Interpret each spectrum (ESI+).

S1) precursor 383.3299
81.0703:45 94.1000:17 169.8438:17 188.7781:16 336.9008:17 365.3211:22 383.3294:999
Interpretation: Best ion formula, uncertain: C27H43O+. RT = 3.5 min Collision energy 25.

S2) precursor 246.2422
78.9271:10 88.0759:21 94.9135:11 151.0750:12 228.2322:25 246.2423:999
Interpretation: The ion is C14H32NO2+. RT = 3.6 min Collision energy 25.
Ranked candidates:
- Myristic acid, CCCCCCCCCCCCCC(=O)O as [M+NH4]+: 0.30
- CCCCCCCCCCOCC(O)CNC as [M+H]+ (in silico): 0.04
- other: 0.66
Fragment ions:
- 88.0759 = C4H10NO+
- 228.2322 = C14H30NO+ (H2O lost)
- 246.2423 = C14H32NO2+ precursor

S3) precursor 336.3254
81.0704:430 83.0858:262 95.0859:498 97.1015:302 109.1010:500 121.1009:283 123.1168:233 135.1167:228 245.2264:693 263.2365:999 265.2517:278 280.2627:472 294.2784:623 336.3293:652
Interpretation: Ranked ion formulas (unconfirmed): C22H42NO+ (67% of fragment height). If right, neutral C22H41NO, [M+H]+. If C22H42NO+: fragment formulas: 294.2784 C19H36NO+, 263.2365 C18H31O+, 135.1167 C10H15+, 123.1168 C9H15+, 121.1009 C9H13+, 109.1010 C8H13+, 97.1015 C7H13+, 95.0859 C7H11+, 83.0858 C6H11+, 81.0704 C6H9+. RT = 3.6 min Collision energy 25.

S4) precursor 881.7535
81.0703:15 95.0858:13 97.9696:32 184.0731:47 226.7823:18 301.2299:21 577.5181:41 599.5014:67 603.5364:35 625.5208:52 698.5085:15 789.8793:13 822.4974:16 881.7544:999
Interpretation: Fragments with one fitting formula: 95.0858 C7H11+, 81.0703 C6H9+. RT = 3.7 min Collision energy 25.

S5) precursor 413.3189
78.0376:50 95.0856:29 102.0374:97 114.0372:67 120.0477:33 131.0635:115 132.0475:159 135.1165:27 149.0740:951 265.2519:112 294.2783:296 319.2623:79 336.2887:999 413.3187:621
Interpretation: Ion C23H45N2O2S+, likely [M+H]+ of C23H44N2O2S; structure open. RT = 3.7 min Collision energy 25.
Ranked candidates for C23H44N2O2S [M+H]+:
- CCCCCCCCC=CCCCCCCCC(=O)NCCC(=O)NCCS (in silico): 0.18
- other: 0.82
Fragment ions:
- 78.0376 = C2H8NS+
- 102.0374 = C4H8NS+
- 114.0372 = C5H8NS+
- 131.0635 = C5H11N2S+
- 132.0475 = C5H10NOS+
- 149.0740 = C5H13N2OS+
- 265.2519 = C18H33O+
- 319.2623 = C21H35O2+ (C2H10N2S lost)
- 413.3187 = C23H45N2O2S+ precursor

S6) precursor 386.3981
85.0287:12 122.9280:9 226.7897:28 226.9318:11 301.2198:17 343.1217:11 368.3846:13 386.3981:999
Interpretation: Best ion formula, uncertain: C24H52NO2+. RT = 3.7 min Collision energy 25.

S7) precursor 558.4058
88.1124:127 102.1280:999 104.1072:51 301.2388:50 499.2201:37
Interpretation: Fragments with one fitting formula: 104.1072 C5H14NO+, 102.1280 C6H16N+, 88.1124 C5H14N+. RT = 3.7 min Collision energy 25.

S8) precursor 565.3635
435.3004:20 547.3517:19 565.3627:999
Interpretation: Ion C29H54N2NaO5S+, likely [M+Na]+ of C29H54N2O5S; structure open. Class: Fatty Acyls. This ion alone may not settle the call. RT = 3.7 min Collision energy 25.

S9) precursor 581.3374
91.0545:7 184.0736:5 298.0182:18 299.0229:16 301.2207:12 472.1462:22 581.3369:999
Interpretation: The ion is C29H54KN2O5S+. This ion alone may not settle the call. RT = 3.7 min Collision energy 25.

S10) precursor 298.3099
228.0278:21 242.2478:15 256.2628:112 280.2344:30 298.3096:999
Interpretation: Ion C19H40NO+, likely [M+H]+ of C19H39NO; structure open. RT = 3.7 min Collision energy 25.
Fragment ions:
- 242.2478 = C15H32NO+ (C4H8 lost)
- 256.2628 = C16H34NO+ (C3H6 lost)
- 298.3096 = C19H40NO+ precursor

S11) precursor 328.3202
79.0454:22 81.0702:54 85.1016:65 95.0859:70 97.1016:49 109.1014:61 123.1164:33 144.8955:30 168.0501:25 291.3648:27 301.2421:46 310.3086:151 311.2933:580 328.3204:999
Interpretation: The ion is C20H42NO2+. This scan alone may not settle the call. RT = 3.8 min Collision energy 25.

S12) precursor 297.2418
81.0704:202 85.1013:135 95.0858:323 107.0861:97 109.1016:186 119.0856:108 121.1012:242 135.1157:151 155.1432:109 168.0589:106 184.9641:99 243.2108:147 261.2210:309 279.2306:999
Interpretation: The ion is C18H33O3+. RT = 3.8 min Collision energy 25.
Fragment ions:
- 81.0704 = C6H9+
- 85.1013 = C6H13+
- 95.0858 = C7H11+
- 107.0861 = C8H11+
- 109.1016 = C8H13+
- 119.0856 = C9H11+
- 121.1012 = C9H13+
- 155.1432 = C10H19O+
- 243.2108 = C18H27+ (3 H2O lost)
- 261.2210 = C18H29O+ (2 H2O lost)

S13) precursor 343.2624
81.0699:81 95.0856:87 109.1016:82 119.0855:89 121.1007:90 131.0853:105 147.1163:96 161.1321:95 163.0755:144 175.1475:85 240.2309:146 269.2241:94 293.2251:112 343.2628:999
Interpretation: Best ion formula, uncertain: C23H35O2+. RT = 3.9 min Collision energy 25.
Fragment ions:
- 81.0699 = C6H9+
- 95.0856 = C7H11+
- 109.1016 = C8H13+
- 119.0855 = C9H11+
- 121.1007 = C9H13+
- 131.0853 = C10H11+
- 147.1163 = C11H15+
- 161.1321 = C12H17+
- 163.0755 = C10H11O2+
- 175.1475 = C13H19+
- 343.2628 = C23H35O2+ precursor

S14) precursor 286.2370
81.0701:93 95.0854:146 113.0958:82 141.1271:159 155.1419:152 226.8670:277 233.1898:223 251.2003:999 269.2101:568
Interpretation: Ion C16H32NO3+, likely [M+NH4]+ of C16H28O3; structure open. RT = 3.9 min Collision energy 25.
Fragment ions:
- 81.0701 = C6H9+
- 95.0854 = C7H11+
- 113.0958 = C7H13O+
- 141.1271 = C9H17O+
- 233.1898 = C16H25O+ (2 H2O + NH3 lost)
- 251.2003 = C16H27O2+ (H2O + NH3 lost)

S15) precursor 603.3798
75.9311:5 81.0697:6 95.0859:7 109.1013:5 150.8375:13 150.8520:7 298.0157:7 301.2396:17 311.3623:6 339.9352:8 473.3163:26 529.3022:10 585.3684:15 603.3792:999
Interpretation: Fragments with one fitting formula: 109.1013 C8H13+, 95.0859 C7H11+, 81.0697 C6H9+. RT = 3.9 min Collision energy 25.

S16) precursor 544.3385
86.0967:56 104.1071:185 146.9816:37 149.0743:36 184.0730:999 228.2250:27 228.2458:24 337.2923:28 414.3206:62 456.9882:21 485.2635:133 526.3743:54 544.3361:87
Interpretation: Likely the lipid LPC 20:4 (C28H50NO7P, [M+H]+). RT = 4.0 min Collision energy 25.
Fragment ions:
- 86.0967 = C5H12N+
- 104.1071 = C5H14NO+
- 184.0730 = C5H15NO4P+
- 544.3361 = C28H51NO7P+ precursor

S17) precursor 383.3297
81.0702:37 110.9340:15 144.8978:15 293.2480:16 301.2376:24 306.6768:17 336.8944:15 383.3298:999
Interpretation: The ion is C27H43O+. This scan alone may not settle the call. RT = 4.0 min Collision energy 25.

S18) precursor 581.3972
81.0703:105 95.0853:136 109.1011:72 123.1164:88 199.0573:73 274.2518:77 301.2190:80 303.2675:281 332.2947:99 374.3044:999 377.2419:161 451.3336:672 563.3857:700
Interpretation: Fragments with one fitting formula: 123.1164 C9H15+, 109.1011 C8H13+, 95.0853 C7H11+, 81.0703 C6H9+. RT = 4.0 min Collision energy 25.

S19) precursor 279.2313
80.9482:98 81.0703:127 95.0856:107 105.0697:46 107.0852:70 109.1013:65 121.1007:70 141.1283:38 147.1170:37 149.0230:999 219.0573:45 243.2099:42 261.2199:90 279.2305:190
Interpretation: The ion is C18H31O2+. The spectrum may be mixed. RT = 4.0 min Collision energy 25.

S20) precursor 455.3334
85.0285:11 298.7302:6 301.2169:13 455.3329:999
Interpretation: Best ion formula, uncertain: C24H48NaO6+. This ion alone may not settle the call. RT = 4.0 min Collision energy 25.

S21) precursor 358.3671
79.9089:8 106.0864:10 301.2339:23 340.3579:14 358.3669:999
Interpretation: The ion is C22H48NO2+. RT = 4.0 min Collision energy 25.

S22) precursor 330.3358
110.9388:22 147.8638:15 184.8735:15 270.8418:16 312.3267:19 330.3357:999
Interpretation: Best ion formula, uncertain: C20H44NO2+. RT = 4.1 min Collision energy 25.

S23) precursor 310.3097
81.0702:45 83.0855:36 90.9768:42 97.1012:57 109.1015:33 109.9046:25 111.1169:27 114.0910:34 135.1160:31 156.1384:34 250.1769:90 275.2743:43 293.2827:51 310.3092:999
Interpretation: The ion is C20H40NO+. RT = 4.1 min Collision energy 25.
Fragment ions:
- 81.0702 = C6H9+
- 83.0855 = C6H11+
- 97.1012 = C7H13+
- 109.1015 = C8H13+
- 111.1169 = C8H15+
- 114.0910 = C6H12NO+
- 156.1384 = C9H18NO+
- 275.2743 = C20H35+ (H2O + NH3 lost)
- 310.3092 = C20H40NO+ precursor

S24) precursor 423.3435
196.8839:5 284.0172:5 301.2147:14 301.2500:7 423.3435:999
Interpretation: Best ion formula, uncertain: C24H48NaO4+. This scan alone may not settle the call. RT = 4.2 min Collision energy 25.

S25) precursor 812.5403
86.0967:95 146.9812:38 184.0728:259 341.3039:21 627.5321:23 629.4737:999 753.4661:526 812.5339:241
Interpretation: Likely the lipid PC 34:2;O2 (C42H80NO10P, [M+Na]+). This ion alone may not settle the call. RT = 4.2 min Collision energy 25.
Fragment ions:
- 86.0967 = C5H12N+
- 753.4661 = C39H71NaO10P+ (C3H9N lost)
- 812.5339 = C42H80NNaO10P+ precursor

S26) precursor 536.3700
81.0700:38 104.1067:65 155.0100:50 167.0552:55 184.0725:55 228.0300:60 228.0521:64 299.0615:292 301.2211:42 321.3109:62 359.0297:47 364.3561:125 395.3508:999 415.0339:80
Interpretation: The ion is C27H55NO7P+. RT = 4.2 min Collision energy 25.

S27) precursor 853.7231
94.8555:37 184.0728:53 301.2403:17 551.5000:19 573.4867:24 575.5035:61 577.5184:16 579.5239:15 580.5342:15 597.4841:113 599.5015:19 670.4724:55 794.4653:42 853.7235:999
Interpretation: No confident match or formula. RT = 4.2 min Collision energy 25.

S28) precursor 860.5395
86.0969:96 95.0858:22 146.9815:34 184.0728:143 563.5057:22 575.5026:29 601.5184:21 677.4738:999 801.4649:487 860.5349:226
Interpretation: Likely the lipid PC 38:6;O2 (C46H80NO10P, [M+Na]+). RT = 4.3 min Collision energy 25.
Fragment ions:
- 86.0969 = C5H12N+
- 860.5349 = C46H80NNaO10P+ precursor

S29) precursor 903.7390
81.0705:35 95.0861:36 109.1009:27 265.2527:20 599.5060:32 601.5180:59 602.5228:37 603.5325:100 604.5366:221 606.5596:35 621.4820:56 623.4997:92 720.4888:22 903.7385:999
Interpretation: The ion is C57H100NaO6+. Class: Glycerolipids. RT = 4.3 min Collision energy 25.
Fragment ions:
- 81.0705 = C6H9+
- 95.0861 = C7H11+
- 109.1009 = C8H13+
- 265.2527 = C18H33O+
- 599.5060 = C39H67O4+
- 603.5325 = C37H72NaO4+
- 623.4997 = C39H68NaO4+
- 903.7385 = C57H100NaO6+ precursor

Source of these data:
Organism or sample type: Mus musculus
MS platform: Thermo Q Exactive Plus Orbitrap
Material: liver
Genotype: wild type
Time: 3 h NAC
Method: positive mode, reversed phase C18
Treatment: 24 h fasting then N-acetylcysteine
Sample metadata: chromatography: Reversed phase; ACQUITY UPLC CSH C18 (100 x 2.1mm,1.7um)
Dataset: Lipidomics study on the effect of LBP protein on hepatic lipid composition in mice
